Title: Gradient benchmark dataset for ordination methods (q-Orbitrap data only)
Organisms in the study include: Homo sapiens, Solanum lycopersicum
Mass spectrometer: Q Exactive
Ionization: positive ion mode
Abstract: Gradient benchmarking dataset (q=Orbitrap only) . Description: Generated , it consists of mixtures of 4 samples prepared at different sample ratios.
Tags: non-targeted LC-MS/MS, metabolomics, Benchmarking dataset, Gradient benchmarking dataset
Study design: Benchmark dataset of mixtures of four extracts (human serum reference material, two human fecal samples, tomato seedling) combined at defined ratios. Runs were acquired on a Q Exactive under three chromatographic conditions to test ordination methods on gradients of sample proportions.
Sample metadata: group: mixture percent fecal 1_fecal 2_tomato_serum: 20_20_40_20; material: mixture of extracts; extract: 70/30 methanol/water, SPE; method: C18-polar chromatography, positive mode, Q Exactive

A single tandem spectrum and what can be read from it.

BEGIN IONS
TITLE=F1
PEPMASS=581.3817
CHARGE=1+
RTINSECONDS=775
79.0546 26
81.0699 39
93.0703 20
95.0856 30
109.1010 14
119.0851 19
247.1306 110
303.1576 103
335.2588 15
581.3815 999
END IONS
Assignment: By mass alone: 119.0851 C9H11+, 109.1010 C8H13+, 95.0856 C7H11+, 93.0703 C7H9+, 81.0699 C6H9+, 79.0546 C6H7+. Tentative formulas, best first: C34H54NaO6+ 0.22.
